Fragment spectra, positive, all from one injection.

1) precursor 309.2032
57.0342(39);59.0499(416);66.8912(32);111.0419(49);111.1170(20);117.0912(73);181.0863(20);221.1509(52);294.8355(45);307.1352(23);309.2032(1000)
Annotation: Tentatively 2,2,4-Trimethyl-1,3-pentadienol diisobutyrate, CC(C)C(=O)OCC(C)(C)C(OC(=O)C(C)C)C(C)C or a related isomer (C16H30O4, [M+Na]+). It comes off at 3871 s.
Possible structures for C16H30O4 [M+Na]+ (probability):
  2,2,4-Trimethyl-1,3-pentadienol diisobutyrate, CC(C)C(=O)OCC(C)(C)C(OC(=O)C(C)C)C(C)C (0.30)
  none of these (0.70)

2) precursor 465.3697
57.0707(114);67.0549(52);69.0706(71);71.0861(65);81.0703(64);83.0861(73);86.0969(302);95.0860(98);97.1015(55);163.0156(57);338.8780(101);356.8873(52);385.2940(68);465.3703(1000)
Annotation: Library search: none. No confident formula. By mass alone: 97.1015 C7H13+, 95.0860 C7H11+, 86.0969 C5H12N+, 83.0861 C6H11+, 81.0703 C6H9+, 71.0861 C5H11+, 69.0706 C5H9+, 67.0549 C5H7+. It comes off at 3880 s.

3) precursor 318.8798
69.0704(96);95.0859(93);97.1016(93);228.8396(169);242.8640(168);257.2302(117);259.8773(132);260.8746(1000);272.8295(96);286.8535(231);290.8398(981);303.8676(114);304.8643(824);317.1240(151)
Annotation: Reads as inorganic or metal-containing ion. It comes off at 3818 s.

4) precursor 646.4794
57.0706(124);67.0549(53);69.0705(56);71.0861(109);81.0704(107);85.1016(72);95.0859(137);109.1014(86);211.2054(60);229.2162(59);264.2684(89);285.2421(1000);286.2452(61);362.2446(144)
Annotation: Best ion formula, uncertain: C35H69NO7P+. It comes off at 3835 s.

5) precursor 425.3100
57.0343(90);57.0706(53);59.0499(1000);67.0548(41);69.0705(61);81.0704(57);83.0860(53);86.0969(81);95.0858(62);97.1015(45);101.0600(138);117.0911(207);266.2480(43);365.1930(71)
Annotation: [M+H]+ of C21H44O8; probably PPG (7), CC(O)COC(C)COC(C)COC(C)COC(C)COC(C)COC(C)CO or a near isomer. Likely class: Organooxygen compounds. It comes off at 3593 s.
Possible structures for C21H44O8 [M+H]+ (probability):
  PPG (7), CC(O)COC(C)COC(C)COC(C)COC(C)COC(C)COC(C)CO (0.46)
  none of these (0.54)

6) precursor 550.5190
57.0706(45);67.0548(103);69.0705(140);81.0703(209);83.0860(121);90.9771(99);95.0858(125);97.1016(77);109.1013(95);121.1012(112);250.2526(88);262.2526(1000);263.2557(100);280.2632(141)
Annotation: Composition C35H68NO3+; not identified further. It comes off at 3608 s.

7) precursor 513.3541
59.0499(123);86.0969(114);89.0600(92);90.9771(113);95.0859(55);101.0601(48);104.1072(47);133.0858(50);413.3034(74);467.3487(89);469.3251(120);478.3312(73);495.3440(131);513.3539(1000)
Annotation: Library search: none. No confident formula. Losses from the precursor: H2O to 495.3440. By mass alone: 133.0858 C6H13O3+, 104.1072 C5H14NO+, 101.0601 C5H9O2+, 95.0859 C7H11+, 89.0600 C4H9O2+, 86.0969 C5H12N+. It comes off at 3876 s.

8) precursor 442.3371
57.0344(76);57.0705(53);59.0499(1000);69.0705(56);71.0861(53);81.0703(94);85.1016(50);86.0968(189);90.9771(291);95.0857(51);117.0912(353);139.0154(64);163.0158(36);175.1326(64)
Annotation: [M+NH4]+ of C21H44O8; probably PPG (7), CC(O)COC(C)COC(C)COC(C)COC(C)COC(C)COC(C)CO or a near isomer. Likely class: Organooxygen compounds. It comes off at 3863 s.
Possible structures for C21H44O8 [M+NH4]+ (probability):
  PPG (7), CC(O)COC(C)COC(C)COC(C)COC(C)COC(C)COC(C)CO (0.33)
  CC(O)COCC(C)OCC(C)OCC(C)OCC(C)OCC(C)OCC(C)O (0.06)
  none of these (0.61)

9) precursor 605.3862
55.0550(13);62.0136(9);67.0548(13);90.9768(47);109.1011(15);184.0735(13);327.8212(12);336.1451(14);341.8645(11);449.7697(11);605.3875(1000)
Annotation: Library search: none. No confident formula. By mass alone: 109.1011 C8H13+, 67.0548 C5H7+. It comes off at 3721 s.

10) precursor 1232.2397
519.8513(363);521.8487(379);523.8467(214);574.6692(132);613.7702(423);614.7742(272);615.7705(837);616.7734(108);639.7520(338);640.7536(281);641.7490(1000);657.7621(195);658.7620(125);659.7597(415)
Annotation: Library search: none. No confident formula. It comes off at 3816 s.

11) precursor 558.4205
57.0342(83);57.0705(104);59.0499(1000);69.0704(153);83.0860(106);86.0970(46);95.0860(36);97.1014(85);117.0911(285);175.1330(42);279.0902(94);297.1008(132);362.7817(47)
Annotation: [M+NH4]+ of C27H56O10; probably PPG (9), CC(O)COC(C)COC(C)COC(C)COC(C)COC(C)COC(C)COC(C)COC(C)CO or a near isomer. Likely class: Organooxygen compounds. It comes off at 3787 s.
Possible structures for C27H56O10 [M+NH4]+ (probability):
  PPG (9), CC(O)COC(C)COC(C)COC(C)COC(C)COC(C)COC(C)COC(C)COC(C)CO (0.29)
  none of these (0.71)

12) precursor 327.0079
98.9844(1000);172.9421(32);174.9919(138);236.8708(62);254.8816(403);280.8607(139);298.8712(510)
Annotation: Best ion formula, uncertain: C9H19Cl3O4P+. Likely class: Organic phosphoric acids and derivatives. It comes off at 3576 s.
Possible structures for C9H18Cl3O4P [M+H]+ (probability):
  Tris(1-chloro-2-propyl)phosphate, CC(CCl)OP(=O)(OC(C)CCl)OC(C)CCl (0.22)
  none of these (0.78)

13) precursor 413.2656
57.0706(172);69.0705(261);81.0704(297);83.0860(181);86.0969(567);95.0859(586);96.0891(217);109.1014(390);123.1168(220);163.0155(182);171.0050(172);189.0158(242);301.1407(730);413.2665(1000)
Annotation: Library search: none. No confident formula. By mass alone: 123.1168 C9H15+, 109.1014 C8H13+, 95.0859 C7H11+, 86.0969 C5H12N+, 83.0860 C6H11+, 81.0704 C6H9+, 69.0705 C5H9+. It comes off at 3875 s.

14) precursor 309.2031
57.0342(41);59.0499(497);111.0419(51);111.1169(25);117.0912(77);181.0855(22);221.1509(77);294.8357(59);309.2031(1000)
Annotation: Tentatively 2,2,4-Trimethyl-1,3-pentadienol diisobutyrate, CC(C)C(=O)OCC(C)(C)C(OC(=O)C(C)C)C(C)C or a related isomer (C16H30O4, [M+Na]+). It comes off at 3766 s.
Possible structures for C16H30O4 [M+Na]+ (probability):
  2,2,4-Trimethyl-1,3-pentadienol diisobutyrate, CC(C)C(=O)OCC(C)(C)C(OC(=O)C(C)C)C(C)C (0.30)
  none of these (0.70)

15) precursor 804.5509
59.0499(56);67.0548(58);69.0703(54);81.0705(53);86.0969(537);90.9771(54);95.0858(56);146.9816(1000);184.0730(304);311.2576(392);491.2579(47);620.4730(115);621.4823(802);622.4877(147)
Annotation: C44H80NNaO8P+; most likely C44H80NO8P as [M+Na]+. No structure assigned. Likely class: Glycerophospholipids. It comes off at 3662 s.

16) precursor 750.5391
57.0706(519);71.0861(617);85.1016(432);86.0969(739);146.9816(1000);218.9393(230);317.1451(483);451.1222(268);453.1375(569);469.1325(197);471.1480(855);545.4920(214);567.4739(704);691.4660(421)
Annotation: Best ion formula, uncertain: C41H78NNaO7P+. It comes off at 3800 s.

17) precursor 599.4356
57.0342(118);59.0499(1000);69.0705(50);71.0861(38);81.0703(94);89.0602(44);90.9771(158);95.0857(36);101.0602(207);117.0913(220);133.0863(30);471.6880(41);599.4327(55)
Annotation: Tentatively CC(O)COC(C)COC(C)COC(C)COC(C)COCC(C)OCC(C)OCC(C)OCC(C)OCC(C)O or a related isomer (C30H62O11, [M+H]+). It comes off at 3567 s.
Possible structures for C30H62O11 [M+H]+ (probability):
  PPG (10), CC(O)COC(C)COC(C)COC(C)COC(C)COC(C)COC(C)COC(C)COC(C)COC(C)CO (0.30)
  CC(O)COC(C)COC(C)COC(C)COC(C)COCC(C)OCC(C)OCC(C)OCC(C)OCC(C)O (0.13)
  none of these (0.57)

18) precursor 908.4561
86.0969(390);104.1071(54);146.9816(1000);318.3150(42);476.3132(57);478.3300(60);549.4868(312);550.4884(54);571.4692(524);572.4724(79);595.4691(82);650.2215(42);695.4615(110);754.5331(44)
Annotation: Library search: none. No confident formula. By mass alone: 104.1071 C5H14NO+, 86.0969 C5H12N+. It comes off at 3850 s.

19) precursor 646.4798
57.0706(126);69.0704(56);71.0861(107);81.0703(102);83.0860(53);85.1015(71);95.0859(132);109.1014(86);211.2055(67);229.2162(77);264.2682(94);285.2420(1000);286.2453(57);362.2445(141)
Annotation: Best ion formula, uncertain: C35H69NO7P+. It comes off at 3802 s.

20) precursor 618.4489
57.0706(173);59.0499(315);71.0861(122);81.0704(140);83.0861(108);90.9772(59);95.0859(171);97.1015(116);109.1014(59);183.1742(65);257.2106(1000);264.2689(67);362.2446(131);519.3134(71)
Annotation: Composition C33H65NO7P+; not identified further. Likely class: Glycerophospholipids. It comes off at 3618 s.

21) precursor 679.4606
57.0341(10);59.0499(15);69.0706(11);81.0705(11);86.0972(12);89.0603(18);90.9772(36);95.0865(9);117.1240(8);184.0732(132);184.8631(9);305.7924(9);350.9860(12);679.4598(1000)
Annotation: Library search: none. No confident formula. By mass alone: 89.0603 C4H9O2+, 86.0972 C5H12N+, 81.0705 C6H9+, 69.0706 C5H9+, 57.0341 C3H5O+. It comes off at 3704 s.

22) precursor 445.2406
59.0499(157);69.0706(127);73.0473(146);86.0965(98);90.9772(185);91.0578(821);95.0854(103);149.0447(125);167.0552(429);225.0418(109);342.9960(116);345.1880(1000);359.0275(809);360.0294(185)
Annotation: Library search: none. No confident formula. By mass alone: 149.0447 C5H9O5+, 95.0854 C7H11+, 86.0965 C5H12N+, 69.0706 C5H9+. It comes off at 3749 s.

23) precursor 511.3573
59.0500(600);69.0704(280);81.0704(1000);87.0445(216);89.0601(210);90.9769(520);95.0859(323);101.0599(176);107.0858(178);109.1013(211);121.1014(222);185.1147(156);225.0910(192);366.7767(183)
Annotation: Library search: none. No confident formula. By mass alone: 121.1014 C9H13+, 109.1013 C8H13+, 107.0858 C8H11+, 95.0859 C7H11+, 89.0601 C4H9O2+, 87.0445 C4H7O2+, 81.0704 C6H9+, 69.0704 C5H9+. It comes off at 3607 s.

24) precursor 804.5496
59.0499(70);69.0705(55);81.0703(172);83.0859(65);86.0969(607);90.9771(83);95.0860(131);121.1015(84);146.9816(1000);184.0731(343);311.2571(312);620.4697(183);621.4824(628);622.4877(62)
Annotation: C44H80NNaO8P+; most likely C44H80NO8P as [M+Na]+. No structure assigned. Likely class: Glycerophospholipids. It comes off at 3693 s.

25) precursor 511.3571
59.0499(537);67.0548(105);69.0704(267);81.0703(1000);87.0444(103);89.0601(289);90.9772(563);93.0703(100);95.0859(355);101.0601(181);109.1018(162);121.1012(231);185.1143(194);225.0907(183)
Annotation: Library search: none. No confident formula. By mass alone: 121.1012 C9H13+, 109.1018 C8H13+, 101.0601 C5H9O2+, 95.0859 C7H11+, 89.0601 C4H9O2+, 81.0703 C6H9+, 69.0704 C5H9+, 67.0548 C5H7+. It comes off at 3672 s.

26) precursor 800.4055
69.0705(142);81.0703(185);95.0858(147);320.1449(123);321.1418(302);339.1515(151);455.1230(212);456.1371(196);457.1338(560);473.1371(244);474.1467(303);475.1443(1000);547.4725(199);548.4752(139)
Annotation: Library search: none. No confident formula. By mass alone: 95.0858 C7H11+, 81.0703 C6H9+, 69.0705 C5H9+. It comes off at 3529 s.

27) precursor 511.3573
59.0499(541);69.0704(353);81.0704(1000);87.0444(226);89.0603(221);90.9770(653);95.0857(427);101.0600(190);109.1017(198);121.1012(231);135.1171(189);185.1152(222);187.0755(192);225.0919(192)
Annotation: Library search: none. No confident formula. By mass alone: 121.1012 C9H13+, 109.1017 C8H13+, 101.0600 C5H9O2+, 95.0857 C7H11+, 89.0603 C4H9O2+, 87.0444 C4H7O2+, 81.0704 C6H9+, 69.0704 C5H9+. It comes off at 3576 s.

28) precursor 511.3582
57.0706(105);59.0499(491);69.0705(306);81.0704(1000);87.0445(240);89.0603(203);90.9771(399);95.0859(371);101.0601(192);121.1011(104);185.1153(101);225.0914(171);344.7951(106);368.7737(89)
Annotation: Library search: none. No confident formula. By mass alone: 121.1011 C9H13+, 101.0601 C5H9O2+, 95.0859 C7H11+, 89.0603 C4H9O2+, 87.0445 C4H7O2+, 81.0704 C6H9+, 69.0705 C5H9+, 57.0706 C4H9+. It comes off at 3644 s.

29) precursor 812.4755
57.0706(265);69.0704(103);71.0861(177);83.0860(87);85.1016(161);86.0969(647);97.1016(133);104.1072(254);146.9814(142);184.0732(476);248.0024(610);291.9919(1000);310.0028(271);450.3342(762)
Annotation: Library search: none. No confident formula. By mass alone: 104.1072 C5H14NO+, 97.1016 C7H13+, 86.0969 C5H12N+, 85.1016 C6H13+, 83.0860 C6H11+, 71.0861 C5H11+, 69.0704 C5H9+, 57.0706 C4H9+. It comes off at 3817 s.

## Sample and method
Sample origin: Bathymodiolus gladius
Mass spectrometer: Q Exactive
Preparation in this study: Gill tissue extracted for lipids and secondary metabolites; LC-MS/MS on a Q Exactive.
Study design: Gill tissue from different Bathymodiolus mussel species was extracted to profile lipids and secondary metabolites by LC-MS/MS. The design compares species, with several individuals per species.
Material: gill tissue
Dataset: Bathymodiolus comp
Tags: metabolomics
